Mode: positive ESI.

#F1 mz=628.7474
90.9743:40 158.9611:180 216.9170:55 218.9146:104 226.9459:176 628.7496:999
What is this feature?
Likely inorganic or metal-containing ion. Estimated probability 0.80. It comes off at 10.7 min.

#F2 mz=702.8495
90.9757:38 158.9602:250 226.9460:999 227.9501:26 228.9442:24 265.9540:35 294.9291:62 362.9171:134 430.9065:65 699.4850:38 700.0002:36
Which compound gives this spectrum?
Likely salt cluster ion: C7H14O21P2Na9+. Estimated probability 0.82. It comes off at 10.4 min.

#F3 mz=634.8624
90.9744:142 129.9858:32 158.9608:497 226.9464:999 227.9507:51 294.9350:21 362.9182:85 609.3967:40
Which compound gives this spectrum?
Likely inorganic or metal-containing ion. Estimated probability 0.80. It comes off at 10.4 min.

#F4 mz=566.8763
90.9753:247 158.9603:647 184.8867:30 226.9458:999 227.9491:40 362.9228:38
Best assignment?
Likely inorganic or metal-containing ion. Estimated probability 0.80. It comes off at 10.3 min.

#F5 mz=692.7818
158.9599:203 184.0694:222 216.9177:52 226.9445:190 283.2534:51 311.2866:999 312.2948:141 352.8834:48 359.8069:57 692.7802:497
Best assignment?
Likely inorganic or metal-containing ion. A better scan would help confirm this. Estimated probability 0.76. It comes off at 9.9 min.

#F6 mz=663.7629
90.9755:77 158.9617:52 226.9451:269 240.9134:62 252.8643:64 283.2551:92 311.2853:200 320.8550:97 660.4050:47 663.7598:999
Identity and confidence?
Likely inorganic or metal-containing ion. A better scan would help confirm this. Estimated probability 0.78. It comes off at 9.9 min.

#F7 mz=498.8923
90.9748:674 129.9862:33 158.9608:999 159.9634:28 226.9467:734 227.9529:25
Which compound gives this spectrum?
Likely inorganic or metal-containing ion. Estimated probability 0.80. It comes off at 10.7 min.

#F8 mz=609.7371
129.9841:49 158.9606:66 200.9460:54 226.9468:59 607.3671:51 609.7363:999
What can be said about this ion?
Likely inorganic or metal-containing ion. Estimated probability 0.80. It comes off at 10.5 min.

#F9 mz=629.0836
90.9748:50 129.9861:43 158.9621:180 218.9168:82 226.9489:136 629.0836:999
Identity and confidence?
Likely inorganic or metal-containing ion. Estimated probability 0.80. It comes off at 10.7 min.

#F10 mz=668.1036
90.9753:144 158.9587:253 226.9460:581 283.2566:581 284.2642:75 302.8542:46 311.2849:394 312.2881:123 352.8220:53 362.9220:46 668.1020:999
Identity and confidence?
Likely inorganic or metal-containing ion. A better scan would help confirm this. Estimated probability 0.78. It comes off at 10.2 min.

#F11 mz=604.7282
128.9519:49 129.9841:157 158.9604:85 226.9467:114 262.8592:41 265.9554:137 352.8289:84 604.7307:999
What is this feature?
Likely inorganic or metal-containing ion. Estimated probability 0.80. It comes off at 10.2 min.

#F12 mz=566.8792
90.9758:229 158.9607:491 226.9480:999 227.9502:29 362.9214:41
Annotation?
Likely inorganic or metal-containing ion. Estimated probability 0.80. It comes off at 10.9 min.

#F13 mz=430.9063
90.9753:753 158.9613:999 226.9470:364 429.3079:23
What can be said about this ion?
Likely inorganic or metal-containing ion. Estimated probability 0.80. It comes off at 10.8 min.

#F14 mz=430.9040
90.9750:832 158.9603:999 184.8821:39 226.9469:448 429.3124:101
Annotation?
Likely inorganic or metal-containing ion. Estimated probability 0.80. It comes off at 10.3 min.

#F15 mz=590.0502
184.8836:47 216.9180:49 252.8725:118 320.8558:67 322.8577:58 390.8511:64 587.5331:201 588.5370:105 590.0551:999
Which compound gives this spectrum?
Likely inorganic or metal-containing ion. A better scan would help confirm this. Estimated probability 0.78. It comes off at 10.2 min.

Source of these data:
Organism or sample type: Mus musculus
Instrument: impact
Preparation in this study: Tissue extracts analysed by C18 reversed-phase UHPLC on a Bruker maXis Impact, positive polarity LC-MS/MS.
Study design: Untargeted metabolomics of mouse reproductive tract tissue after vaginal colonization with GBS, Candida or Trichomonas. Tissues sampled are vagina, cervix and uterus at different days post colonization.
Treatment: Candida colonization
Material: uterus
Method: C18 RP-UHPLC positive maXis Impact
